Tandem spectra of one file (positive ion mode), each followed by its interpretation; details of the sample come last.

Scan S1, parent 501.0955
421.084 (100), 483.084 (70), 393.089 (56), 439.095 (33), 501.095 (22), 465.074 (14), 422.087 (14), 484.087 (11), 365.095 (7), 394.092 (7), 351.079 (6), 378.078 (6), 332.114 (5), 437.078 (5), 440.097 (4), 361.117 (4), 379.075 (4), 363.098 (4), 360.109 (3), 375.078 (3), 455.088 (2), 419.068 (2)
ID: Neutral losses: H2O to 483.084, 2 H2O to 465.074. Tentative formulas, best first: C23H21N2O9S+, score 0.59. tR 4.2 min.

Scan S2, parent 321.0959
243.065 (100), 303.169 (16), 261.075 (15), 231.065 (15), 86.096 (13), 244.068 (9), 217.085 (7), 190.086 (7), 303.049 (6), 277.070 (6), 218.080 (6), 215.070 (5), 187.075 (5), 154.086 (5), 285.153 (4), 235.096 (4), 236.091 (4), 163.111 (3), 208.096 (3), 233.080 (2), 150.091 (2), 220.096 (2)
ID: Neutral losses: C2H4O2 to 261.075. Low-mass fragments fit 86.096 C5H12N+. tR 4.3 min.

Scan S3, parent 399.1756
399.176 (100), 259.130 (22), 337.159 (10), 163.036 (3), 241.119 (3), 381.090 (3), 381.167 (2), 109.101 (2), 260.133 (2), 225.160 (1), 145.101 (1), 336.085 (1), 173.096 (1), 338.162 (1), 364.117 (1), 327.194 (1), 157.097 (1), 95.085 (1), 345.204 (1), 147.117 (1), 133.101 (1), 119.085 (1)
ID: Best ion formula, uncertain: C21H28NaO6+. This scan alone may not settle the call. Confidence 0.79. tR 4.3 min.

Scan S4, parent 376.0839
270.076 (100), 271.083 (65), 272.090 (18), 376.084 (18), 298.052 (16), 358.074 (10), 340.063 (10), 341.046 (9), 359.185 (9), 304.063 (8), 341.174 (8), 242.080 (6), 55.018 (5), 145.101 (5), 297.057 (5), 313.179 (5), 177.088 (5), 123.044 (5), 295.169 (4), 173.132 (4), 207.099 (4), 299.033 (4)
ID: Best ion formula, uncertain: C18H18NO6S+. Confidence 0.56. tR 4.3 min.

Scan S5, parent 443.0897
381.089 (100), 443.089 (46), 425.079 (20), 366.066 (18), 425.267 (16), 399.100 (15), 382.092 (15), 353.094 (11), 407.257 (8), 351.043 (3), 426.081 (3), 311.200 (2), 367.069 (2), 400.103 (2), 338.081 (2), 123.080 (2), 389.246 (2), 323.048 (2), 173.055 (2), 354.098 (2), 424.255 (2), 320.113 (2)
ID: Neutral losses: H2O to 425.079, CO2 to 399.100. Likely formula C21H18N2O7S ([M+H]+, ion C21H19N2O7S+). Confidence 0.82. tR 4.3 min.

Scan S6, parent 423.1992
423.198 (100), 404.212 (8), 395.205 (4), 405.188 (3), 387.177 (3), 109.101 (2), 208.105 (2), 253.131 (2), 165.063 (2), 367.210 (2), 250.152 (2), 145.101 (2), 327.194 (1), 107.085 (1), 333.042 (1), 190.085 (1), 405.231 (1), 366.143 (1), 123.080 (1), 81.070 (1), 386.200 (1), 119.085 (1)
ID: Neutral losses: H2O to 405.188, CO to 395.205. Likely formula C20H32O8 ([M+Na]+, ion C20H32NaO8+). This scan alone may not settle the call. Confidence 0.72. tR 4.3 min.

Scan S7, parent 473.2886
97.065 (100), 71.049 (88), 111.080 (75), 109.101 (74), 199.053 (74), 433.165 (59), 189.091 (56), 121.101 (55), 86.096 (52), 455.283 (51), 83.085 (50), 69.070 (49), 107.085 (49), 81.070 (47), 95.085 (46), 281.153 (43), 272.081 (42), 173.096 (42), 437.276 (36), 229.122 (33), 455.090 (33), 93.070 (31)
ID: Low-mass fragments fit 121.101 C9H13+, 111.080 C7H11O+, 109.101 C8H13+, 97.065 C6H9O+, 71.049 C4H7O+. tR 4.3 min.

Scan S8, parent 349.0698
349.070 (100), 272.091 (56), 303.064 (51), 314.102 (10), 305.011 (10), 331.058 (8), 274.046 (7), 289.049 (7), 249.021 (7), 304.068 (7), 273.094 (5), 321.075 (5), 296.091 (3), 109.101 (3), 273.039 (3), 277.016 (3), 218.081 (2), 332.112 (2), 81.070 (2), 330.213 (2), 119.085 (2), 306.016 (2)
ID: Neutral losses: H2O to 331.058, CH2O2 to 303.064, C2H4O2 to 289.049. Likely formula C20H12O6 ([M+H]+, ion C20H13O6+). tR 4.3 min.

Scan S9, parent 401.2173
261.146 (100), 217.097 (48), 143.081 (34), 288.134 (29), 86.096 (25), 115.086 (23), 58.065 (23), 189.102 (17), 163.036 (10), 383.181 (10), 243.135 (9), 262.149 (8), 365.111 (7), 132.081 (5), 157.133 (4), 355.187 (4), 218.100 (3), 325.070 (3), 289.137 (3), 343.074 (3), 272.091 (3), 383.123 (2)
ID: Composition C21H29N4O4+; not identified further. Likely class: Carboxylic acids and derivatives. Confidence 0.97. tR 4.3 min.

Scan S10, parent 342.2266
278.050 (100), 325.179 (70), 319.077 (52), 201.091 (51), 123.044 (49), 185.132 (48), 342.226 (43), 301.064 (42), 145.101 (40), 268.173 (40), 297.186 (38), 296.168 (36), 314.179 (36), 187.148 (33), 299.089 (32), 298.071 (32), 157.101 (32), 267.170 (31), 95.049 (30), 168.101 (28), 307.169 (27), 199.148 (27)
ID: Composition C18H32NO5+; not identified further. This scan alone may not settle the call. tR 4.3 min.

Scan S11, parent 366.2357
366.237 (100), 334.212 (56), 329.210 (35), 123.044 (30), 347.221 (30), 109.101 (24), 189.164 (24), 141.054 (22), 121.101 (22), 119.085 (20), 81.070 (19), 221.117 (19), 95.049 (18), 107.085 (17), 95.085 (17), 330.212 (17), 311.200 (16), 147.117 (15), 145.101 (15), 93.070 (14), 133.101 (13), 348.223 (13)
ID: Best ion formula, uncertain: C21H33O5+. The selected precursor is its M+1 isotope peak. Confidence 0.72. tR 4.3 min.

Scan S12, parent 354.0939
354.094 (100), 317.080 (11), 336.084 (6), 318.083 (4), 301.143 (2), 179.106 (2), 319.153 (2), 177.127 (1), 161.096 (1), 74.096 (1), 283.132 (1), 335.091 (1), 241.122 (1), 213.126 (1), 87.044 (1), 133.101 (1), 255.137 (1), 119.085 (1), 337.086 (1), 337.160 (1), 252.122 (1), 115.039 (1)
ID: Neutral losses: H2O to 336.084. Best ion formula, uncertain: C17H17NNaO6+. This scan alone may not settle the call. tR 4.3 min.

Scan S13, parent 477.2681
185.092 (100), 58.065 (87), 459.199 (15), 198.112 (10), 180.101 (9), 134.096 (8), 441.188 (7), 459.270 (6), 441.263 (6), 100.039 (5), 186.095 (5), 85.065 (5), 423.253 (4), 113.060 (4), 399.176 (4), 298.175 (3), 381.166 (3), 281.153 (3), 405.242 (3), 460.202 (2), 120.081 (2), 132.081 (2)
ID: Low-mass fragments fit 134.096 C9H12N+, 100.039 C4H6NO2+, 58.065 C3H8N+. tR 4.3 min.

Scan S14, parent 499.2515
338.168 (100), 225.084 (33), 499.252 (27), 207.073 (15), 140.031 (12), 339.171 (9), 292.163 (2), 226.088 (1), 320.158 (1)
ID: Best ion formula, uncertain: C24H36N4NaO6+. Confidence 0.54. tR 4.3 min.

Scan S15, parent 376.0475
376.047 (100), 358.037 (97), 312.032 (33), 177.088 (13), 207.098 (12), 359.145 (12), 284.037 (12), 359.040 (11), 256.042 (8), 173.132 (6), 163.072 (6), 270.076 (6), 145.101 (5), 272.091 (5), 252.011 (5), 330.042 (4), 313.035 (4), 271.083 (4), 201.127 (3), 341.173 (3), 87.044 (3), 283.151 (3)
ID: Neutral losses: H2O to 358.037, CH2O2 + H2O to 312.032. Likely formula C17H13NO7S ([M+H]+, ion C17H14NO7S+). Confidence 0.80. tR 4.3 min.

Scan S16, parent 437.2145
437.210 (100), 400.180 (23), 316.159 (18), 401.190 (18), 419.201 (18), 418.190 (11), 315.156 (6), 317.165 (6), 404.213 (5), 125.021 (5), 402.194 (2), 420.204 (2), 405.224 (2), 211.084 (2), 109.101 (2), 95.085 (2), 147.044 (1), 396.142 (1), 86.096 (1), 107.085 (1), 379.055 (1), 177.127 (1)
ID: Low-mass fragments fit 109.101 C8H13+, 107.085 C8H11+, 95.085 C7H11+, 86.096 C5H12N+. tR 4.3 min.

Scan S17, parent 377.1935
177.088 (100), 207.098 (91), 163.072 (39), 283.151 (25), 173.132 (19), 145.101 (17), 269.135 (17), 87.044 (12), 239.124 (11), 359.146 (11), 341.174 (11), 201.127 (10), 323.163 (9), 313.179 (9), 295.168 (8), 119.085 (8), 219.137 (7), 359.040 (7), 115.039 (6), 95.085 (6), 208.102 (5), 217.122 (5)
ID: Neutral losses: 2 H2O to 341.174. Best ion formula, uncertain: C21H29O6+. This scan alone may not settle the call. Much of the strong signal is not assigned to this ion. tR 4.3 min.

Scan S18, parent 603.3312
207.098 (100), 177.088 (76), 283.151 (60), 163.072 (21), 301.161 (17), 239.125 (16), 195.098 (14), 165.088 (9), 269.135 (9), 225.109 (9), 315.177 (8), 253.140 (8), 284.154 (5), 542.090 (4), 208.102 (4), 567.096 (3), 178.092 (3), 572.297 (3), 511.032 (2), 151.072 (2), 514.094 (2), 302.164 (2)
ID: No confident match or formula. tR 4.3 min.

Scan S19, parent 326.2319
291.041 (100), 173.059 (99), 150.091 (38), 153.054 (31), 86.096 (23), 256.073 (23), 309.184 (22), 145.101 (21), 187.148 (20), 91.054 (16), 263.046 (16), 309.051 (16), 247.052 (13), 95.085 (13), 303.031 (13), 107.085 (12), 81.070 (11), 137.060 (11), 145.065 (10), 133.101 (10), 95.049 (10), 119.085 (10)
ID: Best ion formula, uncertain: C18H32NO4+. Confidence 0.78. tR 4.3 min.

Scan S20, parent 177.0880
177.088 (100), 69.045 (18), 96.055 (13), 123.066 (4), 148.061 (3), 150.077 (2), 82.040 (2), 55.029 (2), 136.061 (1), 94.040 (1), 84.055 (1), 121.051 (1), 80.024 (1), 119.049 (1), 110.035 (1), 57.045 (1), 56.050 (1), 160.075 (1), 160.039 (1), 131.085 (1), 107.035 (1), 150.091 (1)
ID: Neutral losses: HCN to 150.077. Likely formula C7H8N6 ([M+H]+, ion C7H9N6+). Confidence 0.75. tR 4.4 min.

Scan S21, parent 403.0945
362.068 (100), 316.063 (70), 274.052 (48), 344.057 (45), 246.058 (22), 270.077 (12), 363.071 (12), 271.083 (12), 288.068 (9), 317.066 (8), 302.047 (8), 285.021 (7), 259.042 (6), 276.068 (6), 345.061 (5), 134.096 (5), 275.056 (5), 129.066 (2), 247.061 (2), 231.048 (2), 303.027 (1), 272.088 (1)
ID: Probably not a sample metabolite as such: iron adduct ion, FeC18H23N2O5+. Confidence 0.60. tR 4.4 min.

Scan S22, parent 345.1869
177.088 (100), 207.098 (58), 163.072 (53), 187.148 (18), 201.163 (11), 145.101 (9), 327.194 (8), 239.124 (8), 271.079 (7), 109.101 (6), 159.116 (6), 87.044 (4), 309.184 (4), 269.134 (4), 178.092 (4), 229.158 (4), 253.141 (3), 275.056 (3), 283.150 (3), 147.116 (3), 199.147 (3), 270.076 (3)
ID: Best ion formula, uncertain: C13H25N6O5+. Another ion of the same compound would help confirm this. Confidence 0.80. tR 4.4 min.

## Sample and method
Sample origin: Alternaria
Mass spectrometer: Q Exactive
Preparation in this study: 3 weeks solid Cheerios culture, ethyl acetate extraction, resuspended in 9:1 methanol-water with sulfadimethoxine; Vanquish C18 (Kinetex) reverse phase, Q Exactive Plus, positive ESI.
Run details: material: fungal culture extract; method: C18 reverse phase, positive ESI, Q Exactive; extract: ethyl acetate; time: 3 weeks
Dataset: Chemical and Genetic Fungal Diversity
MassIVE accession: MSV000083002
